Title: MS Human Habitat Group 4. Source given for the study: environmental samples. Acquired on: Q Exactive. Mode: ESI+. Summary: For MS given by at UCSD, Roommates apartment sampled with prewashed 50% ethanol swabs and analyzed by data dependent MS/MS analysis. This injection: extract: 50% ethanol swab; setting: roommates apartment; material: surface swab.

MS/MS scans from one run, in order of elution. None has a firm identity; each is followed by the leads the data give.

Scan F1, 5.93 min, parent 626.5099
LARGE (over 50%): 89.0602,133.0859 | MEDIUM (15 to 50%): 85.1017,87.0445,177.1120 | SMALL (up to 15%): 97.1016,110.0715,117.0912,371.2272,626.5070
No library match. No formula scored well. Fragments with one fitting formula: 133.0859 C6H13O3+, 117.0912 C6H13O2+, 110.0715 C5H8N3+, 97.1016 C7H13+, 89.0602 C4H9O2+, 87.0445 C4H7O2+, 85.1017 C6H13+.

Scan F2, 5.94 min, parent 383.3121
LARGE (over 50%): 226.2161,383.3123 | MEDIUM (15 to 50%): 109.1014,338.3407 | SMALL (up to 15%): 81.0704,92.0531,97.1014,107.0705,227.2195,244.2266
Ion formula C21H44NaO4+; adduct and structure open. This ion alone may not settle the call.

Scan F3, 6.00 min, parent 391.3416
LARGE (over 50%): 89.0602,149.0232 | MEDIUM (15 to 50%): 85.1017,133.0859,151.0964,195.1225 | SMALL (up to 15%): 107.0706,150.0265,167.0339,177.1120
Likely 2-[2-[2-(2-tetradecoxyethoxy)ethoxy]ethoxy]ethanol, CCCCCCCCCCCCCCOCCOCCOCCOCCO or a close isomer (C22H46O5, [M+H]+). Class: Organooxygen compounds. Confidence 0.70.
Peaks: 85.1017: C6H13+ | 107.0706: C4H11O3+ | 151.0964: C6H15O4+ | 195.1225: C8H19O5+ (C14H28 lost)
Structure candidates for C22H46O5 [M+H]+, most likely first: 2-[2-[2-(2-tetradecoxyethoxy)ethoxy]ethoxy]ethanol, CCCCCCCCCCCCCCOCCOCCOCCOCCO 0.70 | something else 0.30

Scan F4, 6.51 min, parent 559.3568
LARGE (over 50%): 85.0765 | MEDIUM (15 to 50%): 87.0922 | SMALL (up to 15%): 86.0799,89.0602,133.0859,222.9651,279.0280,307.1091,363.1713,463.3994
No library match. No formula scored well. Fragments with one fitting formula: 133.0859 C6H13O3+, 89.0602 C4H9O2+, 87.0922 C4H11N2+, 85.0765 C4H9N2+.

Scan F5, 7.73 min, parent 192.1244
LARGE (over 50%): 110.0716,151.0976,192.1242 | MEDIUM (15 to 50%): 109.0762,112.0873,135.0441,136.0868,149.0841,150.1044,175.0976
Ion formula C9H14N5+; adduct and structure open.
